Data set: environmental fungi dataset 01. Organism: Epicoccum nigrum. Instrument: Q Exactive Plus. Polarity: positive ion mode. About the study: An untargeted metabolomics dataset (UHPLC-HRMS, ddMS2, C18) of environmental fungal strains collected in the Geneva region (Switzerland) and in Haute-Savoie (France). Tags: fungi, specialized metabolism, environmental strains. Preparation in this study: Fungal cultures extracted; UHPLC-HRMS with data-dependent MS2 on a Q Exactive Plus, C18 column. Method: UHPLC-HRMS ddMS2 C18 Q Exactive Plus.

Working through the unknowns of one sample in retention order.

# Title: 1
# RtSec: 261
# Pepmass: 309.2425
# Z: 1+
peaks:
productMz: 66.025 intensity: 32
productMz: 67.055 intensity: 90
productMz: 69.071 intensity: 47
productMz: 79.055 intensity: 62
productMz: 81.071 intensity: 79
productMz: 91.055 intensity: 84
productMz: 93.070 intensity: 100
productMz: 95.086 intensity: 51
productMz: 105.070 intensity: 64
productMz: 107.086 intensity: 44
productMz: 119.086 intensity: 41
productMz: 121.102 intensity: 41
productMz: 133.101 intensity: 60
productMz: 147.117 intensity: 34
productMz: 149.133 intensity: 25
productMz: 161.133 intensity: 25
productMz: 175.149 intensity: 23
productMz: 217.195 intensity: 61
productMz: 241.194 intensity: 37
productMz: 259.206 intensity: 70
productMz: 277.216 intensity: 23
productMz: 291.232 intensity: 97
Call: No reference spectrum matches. No formula scored well. By mass alone: 161.133 C12H17+, 149.133 C11H17+, 147.117 C11H15+, 133.101 C10H13+, 121.102 C9H13+, 119.086 C9H11+, 107.086 C8H11+, 105.070 C8H9+, 93.070 C7H9+.

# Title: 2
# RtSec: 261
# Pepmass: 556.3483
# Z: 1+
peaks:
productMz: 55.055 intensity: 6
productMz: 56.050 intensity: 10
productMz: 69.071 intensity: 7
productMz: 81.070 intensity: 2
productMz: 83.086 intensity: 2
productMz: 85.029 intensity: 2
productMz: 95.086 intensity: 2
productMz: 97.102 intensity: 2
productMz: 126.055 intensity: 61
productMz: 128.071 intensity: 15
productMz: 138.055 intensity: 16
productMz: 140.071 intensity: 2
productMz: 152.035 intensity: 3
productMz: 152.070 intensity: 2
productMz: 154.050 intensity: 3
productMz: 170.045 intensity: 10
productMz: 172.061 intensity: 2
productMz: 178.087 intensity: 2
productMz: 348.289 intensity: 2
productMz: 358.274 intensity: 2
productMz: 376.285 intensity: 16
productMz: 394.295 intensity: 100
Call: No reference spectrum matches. No formula scored well. By mass alone: 170.045 C7H8NO4+, 138.055 C7H8NO2+, 128.071 C6H10NO2+, 126.055 C6H8NO2+.

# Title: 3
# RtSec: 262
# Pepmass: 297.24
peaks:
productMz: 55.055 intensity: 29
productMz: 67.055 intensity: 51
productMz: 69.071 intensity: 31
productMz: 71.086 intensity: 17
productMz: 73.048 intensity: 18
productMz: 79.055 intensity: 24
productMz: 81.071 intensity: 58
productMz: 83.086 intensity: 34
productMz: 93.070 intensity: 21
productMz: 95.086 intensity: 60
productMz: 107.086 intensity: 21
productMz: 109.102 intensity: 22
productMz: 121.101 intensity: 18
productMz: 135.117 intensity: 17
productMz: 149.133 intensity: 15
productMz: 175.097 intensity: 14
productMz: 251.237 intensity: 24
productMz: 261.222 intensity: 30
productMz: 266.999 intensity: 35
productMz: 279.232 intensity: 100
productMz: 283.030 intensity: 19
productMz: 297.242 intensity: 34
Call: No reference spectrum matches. No formula scored well. By mass alone: 95.086 C7H11+, 93.070 C7H9+.

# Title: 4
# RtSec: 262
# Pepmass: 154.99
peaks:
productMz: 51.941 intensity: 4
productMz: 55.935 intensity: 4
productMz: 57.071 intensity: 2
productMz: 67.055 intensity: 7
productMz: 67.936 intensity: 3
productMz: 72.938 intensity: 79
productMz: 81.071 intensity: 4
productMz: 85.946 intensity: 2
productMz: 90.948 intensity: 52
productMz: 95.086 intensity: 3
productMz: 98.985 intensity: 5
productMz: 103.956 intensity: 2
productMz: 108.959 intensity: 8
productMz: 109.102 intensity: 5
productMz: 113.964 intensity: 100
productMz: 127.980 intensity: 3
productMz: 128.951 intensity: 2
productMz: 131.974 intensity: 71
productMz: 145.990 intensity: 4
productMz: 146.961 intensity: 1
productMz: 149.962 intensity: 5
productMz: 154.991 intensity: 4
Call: Reads as inorganic or metal-containing ion. (p = 0.80)

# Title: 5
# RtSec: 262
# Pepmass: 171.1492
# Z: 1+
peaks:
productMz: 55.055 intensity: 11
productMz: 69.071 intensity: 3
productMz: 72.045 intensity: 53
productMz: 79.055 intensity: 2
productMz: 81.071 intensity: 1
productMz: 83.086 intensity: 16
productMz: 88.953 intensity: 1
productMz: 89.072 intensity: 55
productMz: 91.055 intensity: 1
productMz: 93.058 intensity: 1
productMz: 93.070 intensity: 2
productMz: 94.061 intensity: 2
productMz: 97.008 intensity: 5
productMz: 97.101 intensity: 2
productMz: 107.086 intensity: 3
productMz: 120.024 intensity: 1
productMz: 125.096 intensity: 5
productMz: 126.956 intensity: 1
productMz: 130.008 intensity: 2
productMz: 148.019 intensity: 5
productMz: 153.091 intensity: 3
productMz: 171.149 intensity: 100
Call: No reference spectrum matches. No formula scored well. By mass alone: 125.096 C8H13O+.

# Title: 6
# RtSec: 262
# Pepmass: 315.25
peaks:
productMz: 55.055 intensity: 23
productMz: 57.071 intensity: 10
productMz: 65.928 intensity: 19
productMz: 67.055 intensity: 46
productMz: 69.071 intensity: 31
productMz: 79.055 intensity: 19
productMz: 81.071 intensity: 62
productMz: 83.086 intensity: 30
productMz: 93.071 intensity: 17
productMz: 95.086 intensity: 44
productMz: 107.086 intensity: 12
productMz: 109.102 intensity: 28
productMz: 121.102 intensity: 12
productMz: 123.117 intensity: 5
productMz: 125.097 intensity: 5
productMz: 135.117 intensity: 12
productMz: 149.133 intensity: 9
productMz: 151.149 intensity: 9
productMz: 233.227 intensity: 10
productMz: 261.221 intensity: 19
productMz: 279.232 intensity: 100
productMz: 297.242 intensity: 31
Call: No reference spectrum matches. No formula scored well. By mass alone: 109.102 C8H13+, 107.086 C8H11+, 95.086 C7H11+, 79.055 C6H7+.

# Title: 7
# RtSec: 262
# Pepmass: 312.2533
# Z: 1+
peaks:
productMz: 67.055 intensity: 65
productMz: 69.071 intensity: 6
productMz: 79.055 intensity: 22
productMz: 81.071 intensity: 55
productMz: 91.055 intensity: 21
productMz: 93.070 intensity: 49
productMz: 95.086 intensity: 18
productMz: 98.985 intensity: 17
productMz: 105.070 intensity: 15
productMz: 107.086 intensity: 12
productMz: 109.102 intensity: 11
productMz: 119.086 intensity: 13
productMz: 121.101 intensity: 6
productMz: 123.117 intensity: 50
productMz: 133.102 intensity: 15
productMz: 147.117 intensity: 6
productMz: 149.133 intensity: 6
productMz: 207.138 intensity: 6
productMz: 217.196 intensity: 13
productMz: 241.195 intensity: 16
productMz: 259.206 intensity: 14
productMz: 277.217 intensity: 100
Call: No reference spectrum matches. No formula scored well. By mass alone: 149.133 C11H17+, 123.117 C9H15+, 121.101 C9H13+, 109.102 C8H13+, 107.086 C8H11+, 105.070 C8H9+, 95.086 C7H11+, 93.070 C7H9+.

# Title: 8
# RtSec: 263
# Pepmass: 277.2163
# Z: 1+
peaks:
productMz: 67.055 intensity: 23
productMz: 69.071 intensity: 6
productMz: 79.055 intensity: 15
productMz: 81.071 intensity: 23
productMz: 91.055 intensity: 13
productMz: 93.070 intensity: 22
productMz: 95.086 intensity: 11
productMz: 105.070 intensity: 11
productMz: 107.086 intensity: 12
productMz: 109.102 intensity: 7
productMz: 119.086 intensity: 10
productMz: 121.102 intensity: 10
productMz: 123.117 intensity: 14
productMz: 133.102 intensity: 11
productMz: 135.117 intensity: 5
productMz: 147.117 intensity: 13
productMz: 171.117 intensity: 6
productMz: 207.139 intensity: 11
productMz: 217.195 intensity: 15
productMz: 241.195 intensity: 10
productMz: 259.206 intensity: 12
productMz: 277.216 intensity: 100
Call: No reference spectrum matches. No formula scored well. By mass alone: 147.117 C11H15+, 135.117 C10H15+, 133.102 C10H13+, 123.117 C9H15+, 121.102 C9H13+, 119.086 C9H11+, 109.102 C8H13+, 107.086 C8H11+, 105.070 C8H9+, 95.086 C7H11+, 93.070 C7H9+.

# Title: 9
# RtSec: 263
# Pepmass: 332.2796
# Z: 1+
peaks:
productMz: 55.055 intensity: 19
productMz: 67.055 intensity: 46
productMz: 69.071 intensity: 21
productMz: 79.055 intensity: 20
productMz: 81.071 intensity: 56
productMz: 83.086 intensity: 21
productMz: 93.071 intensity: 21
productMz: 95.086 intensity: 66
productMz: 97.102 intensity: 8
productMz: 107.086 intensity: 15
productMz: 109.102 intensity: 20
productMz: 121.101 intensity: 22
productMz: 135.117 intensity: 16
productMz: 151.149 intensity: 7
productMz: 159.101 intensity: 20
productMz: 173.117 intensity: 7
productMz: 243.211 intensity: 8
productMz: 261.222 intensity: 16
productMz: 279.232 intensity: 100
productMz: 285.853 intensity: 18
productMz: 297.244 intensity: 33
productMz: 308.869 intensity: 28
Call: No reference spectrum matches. No formula scored well. By mass alone: 121.101 C9H13+, 109.102 C8H13+, 107.086 C8H11+, 97.102 C7H13+, 95.086 C7H11+, 93.071 C7H9+, 79.055 C6H7+.

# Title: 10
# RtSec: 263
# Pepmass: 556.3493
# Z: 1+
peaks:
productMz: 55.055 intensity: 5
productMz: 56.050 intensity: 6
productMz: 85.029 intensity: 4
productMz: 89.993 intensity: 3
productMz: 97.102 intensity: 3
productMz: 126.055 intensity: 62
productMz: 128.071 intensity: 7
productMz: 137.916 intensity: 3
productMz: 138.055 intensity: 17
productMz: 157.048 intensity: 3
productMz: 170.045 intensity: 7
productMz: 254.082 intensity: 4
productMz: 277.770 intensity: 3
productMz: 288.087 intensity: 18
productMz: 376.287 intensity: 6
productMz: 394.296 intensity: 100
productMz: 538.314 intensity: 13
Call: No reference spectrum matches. No formula scored well. By mass alone: 170.045 C7H8NO4+, 138.055 C7H8NO2+, 128.071 C6H10NO2+, 126.055 C6H8NO2+.

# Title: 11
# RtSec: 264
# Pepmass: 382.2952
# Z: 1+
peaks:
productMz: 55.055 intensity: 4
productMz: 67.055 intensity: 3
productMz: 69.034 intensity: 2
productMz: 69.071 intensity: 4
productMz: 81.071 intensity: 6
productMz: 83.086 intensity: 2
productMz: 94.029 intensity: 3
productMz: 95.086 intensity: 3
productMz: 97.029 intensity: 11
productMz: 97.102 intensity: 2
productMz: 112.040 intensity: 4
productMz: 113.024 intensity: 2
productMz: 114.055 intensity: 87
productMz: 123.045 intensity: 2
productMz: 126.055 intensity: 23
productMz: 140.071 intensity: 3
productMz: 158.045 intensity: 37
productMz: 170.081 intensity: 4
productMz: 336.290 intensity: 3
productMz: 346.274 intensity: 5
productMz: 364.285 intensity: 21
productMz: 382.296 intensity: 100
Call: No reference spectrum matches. No formula scored well. By mass alone: 158.045 C6H8NO4+, 126.055 C6H8NO2+, 114.055 C5H8NO2+, 97.029 C5H5O2+.

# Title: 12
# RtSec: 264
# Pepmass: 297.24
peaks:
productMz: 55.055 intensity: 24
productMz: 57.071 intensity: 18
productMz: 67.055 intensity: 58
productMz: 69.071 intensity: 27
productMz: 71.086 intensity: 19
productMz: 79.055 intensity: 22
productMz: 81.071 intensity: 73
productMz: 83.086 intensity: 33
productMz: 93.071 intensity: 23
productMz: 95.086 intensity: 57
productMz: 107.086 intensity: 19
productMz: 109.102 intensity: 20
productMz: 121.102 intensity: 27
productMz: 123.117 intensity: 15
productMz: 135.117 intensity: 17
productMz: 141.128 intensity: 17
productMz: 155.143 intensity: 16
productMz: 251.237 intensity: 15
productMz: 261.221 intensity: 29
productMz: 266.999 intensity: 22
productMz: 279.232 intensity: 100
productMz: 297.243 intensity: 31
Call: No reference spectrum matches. No formula scored well. By mass alone: 95.086 C7H11+, 93.071 C7H9+.

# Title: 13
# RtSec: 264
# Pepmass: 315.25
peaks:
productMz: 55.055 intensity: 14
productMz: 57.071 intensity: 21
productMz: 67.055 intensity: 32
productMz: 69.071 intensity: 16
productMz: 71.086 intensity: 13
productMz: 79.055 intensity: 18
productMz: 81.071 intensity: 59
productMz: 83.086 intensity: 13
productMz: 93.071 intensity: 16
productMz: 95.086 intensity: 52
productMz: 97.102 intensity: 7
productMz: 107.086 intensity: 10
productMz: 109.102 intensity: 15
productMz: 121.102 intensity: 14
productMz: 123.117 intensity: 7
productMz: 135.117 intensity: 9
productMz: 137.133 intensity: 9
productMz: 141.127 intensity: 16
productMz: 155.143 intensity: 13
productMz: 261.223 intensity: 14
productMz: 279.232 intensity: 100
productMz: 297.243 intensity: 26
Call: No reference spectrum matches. No formula scored well. By mass alone: 109.102 C8H13+, 107.086 C8H11+, 97.102 C7H13+, 95.086 C7H11+, 93.071 C7H9+, 79.055 C6H7+.

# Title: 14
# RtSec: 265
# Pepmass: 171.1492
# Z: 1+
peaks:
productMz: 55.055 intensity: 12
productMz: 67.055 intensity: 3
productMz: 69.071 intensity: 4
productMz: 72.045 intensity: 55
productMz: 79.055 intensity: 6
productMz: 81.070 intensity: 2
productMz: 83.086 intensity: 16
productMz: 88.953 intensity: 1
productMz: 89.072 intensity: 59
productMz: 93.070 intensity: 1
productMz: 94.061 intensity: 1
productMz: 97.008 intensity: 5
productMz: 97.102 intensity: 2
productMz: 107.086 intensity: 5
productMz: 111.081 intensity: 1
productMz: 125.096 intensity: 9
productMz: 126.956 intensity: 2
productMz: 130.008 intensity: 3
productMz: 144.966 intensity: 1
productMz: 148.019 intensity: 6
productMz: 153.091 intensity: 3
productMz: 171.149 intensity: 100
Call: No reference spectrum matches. No formula scored well. By mass alone: 125.096 C8H13O+.

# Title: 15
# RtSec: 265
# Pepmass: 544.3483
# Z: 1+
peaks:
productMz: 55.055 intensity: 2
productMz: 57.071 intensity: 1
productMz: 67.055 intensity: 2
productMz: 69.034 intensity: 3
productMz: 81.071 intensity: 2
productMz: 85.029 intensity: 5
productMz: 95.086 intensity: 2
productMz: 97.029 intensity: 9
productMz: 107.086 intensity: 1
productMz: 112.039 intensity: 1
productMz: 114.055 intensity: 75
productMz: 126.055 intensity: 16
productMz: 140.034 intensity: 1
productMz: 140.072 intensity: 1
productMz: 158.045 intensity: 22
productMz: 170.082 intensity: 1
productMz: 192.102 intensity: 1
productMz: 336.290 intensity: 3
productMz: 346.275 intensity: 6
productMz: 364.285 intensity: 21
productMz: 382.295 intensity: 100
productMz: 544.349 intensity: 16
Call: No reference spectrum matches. No formula scored well. By mass alone: 158.045 C6H8NO4+, 126.055 C6H8NO2+, 114.055 C5H8NO2+.
